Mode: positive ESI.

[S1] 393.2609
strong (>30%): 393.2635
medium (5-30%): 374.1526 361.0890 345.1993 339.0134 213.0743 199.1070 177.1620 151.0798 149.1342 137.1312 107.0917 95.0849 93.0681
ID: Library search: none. No formula scored well. By mass alone: 137.1312 C10H17+, 95.0849 C7H11+. Eluted at 294 s.

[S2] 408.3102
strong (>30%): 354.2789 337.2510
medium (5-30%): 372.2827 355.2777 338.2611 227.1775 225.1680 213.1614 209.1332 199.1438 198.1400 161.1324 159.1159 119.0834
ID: C24H42NO4+; most likely C24H41NO4 as [M+H]+. No structure assigned. Likely class: Steroids and steroid derivatives. Confidence 0.76. Eluted at 192 s.
Possible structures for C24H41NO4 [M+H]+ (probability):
  CC(CCC(N)=O)C1CCC2C3C(O)CC4CC(O)CCC4(C)C3CC(O)C12C 0.39
  CC(CCC(=O)O)C1CCC2C3C(O)CC4CC(N)CCC4(C)C3CC(O)C12C 0.09
  something else 0.52
Peak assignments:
  m/z 354.2789 C24H36NO+
  m/z 338.2611 C24H34O+•
  m/z 337.2510 C24H33O+
  m/z 161.1324 C12H17+
  m/z 159.1159 C12H15+

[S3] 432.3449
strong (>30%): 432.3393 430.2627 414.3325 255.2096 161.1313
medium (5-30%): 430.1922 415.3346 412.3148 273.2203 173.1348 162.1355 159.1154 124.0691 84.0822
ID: The ion is C27H46NO3+. A better scan would help confirm this. Eluted at 180 s.

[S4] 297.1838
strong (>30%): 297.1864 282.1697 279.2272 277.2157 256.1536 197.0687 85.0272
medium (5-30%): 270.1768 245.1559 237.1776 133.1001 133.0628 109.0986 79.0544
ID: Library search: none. No formula scored well. By mass alone: 133.1001 C10H13+, 85.0272 C4H5O2+, 79.0544 C6H7+. Eluted at 230 s.

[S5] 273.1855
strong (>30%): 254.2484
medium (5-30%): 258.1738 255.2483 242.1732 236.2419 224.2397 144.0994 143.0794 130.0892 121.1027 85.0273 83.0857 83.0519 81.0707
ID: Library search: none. No formula scored well. By mass alone: 85.0273 C4H5O2+, 83.0857 C6H11+. Eluted at 228 s.

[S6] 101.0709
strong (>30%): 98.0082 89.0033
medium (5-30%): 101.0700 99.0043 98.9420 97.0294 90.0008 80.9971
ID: Ion formula probably C4H9N2O+. This spectrum alone may not be enough to confirm it. Much of the strong signal is not assigned to this ion. Eluted at 602 s.

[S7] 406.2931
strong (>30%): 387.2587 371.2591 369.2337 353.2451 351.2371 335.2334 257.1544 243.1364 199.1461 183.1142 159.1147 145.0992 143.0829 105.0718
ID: Ion formula probably C24H40NO4+. A better scan would help confirm this. Much of the strong signal is not assigned to this ion. Eluted at 183 s.

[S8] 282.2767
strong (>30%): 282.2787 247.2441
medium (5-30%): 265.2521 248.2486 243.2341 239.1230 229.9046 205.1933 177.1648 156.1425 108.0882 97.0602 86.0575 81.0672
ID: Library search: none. No formula scored well. Eluted at 383 s.

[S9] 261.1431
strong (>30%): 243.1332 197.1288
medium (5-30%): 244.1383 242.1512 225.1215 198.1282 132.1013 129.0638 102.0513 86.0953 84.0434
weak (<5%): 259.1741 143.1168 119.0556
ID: Tentatively Glu-Leu, CC(C)CC(NC(=O)C(N)CCC(=O)O)C(=O)O or a related isomer (C11H20N2O5, [M+H]+). Confidence 0.50. Eluted at 38 s.
Possible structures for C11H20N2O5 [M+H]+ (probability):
  Glu-Leu, CC(C)CC(NC(=O)C(N)CCC(=O)O)C(=O)O 0.18
  glutamylisoleucine, CCC(C)C(NC(=O)C(N)CCC(=O)O)C(=O)O 0.14
  gamma-Glutamylleucine, CC(C)CC(NC(=O)CCC(N)C(=O)O)C(=O)O 0.05
  something else 0.63
Peak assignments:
  m/z 243.1332 C11H19N2O4+
  m/z 225.1215 C11H17N2O3+
  m/z 197.1288 C10H17N2O2+
  m/z 143.1168 C7H15N2O+
  m/z 132.1013 C6H14NO2+
  m/z 86.0953 C5H12N+
  m/z 84.0434 C4H6NO+

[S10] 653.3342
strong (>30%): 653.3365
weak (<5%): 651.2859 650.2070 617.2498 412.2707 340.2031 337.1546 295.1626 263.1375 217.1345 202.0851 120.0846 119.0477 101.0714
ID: Ion formula probably C28H54NaO15+. Another ion of the same compound would help confirm this. Eluted at 155 s.

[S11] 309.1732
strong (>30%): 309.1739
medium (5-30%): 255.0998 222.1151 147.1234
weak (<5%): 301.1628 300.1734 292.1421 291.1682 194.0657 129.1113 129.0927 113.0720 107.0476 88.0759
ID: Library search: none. No formula scored well. By mass alone: 147.1234 C5H15N4O+, 88.0759 C4H10NO+. Eluted at 139 s.

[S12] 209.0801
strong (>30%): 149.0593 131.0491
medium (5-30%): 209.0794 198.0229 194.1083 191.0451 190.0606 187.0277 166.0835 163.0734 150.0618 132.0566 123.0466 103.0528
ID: Ion formula probably C11H13O4+. This spectrum alone may not be enough to confirm it. Confidence 0.57. Eluted at 139 s.
Possible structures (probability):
  5-(3,4-Dihydroxybenzyl)-4,5-dihydrofuran-2(3H)-one, O=C1CCC(Cc2ccc(O)c(O)c2)O1 as [M+H]+ 0.18
  4-Hydroxy-(3',4'-dihydroxyphenyl)-valeric acid, O=C(O)CCC(O)Cc1ccc(O)c(O)c1 as [M+H-H2O]+ 0.06
  something else 0.76
Peak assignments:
  m/z 209.0794 C11H13O4+ (precursor)
  m/z 149.0593 C9H9O2+
  m/z 131.0491 C9H7O+

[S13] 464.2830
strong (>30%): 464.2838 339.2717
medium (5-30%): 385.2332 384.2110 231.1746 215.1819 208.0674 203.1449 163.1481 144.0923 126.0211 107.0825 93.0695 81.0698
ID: Ion formula probably C26H42NO4S+. Confidence 0.80. Eluted at 297 s.
Peak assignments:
  m/z 464.2838 C26H42NO4S+ (precursor)
  m/z 384.2110 C24H32O2S+•
  m/z 339.2717 C21H39OS+
  m/z 231.1746 C16H23O+
  m/z 215.1819 C13H27S+
  m/z 203.1449 C11H23OS+
  m/z 163.1481 C12H19+
  m/z 144.0923 C11H12+•
  m/z 126.0211 C2H8NO3S+
  m/z 93.0695 C7H9+
  m/z 81.0698 C6H9+

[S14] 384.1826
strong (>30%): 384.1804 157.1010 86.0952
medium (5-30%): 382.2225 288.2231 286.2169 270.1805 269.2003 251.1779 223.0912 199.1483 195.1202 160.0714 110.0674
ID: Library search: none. No formula scored well. By mass alone: 157.1010 C12H13+, 86.0952 C5H12N+. Eluted at 142 s.

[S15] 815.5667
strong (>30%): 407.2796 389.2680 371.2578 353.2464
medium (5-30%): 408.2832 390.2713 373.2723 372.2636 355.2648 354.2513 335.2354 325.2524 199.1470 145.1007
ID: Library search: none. No formula scored well. By mass alone: 145.1007 C11H13+. Eluted at 187 s.

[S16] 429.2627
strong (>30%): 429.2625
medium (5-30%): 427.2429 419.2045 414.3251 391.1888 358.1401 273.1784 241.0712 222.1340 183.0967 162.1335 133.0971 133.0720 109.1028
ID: The ion is C24H38NaO5+. Another ion of the same compound would help confirm this. Much of the strong signal is not assigned to this ion. Eluted at 182 s.

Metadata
Sample origin: Homo sapiens
Mass spectrometer: maXis
Sample: method: reverse phase C18, ESI positive, maXis II; material: feces; clinical group: healthy; extract: methanol-water (1:1)
Dataset: twin study
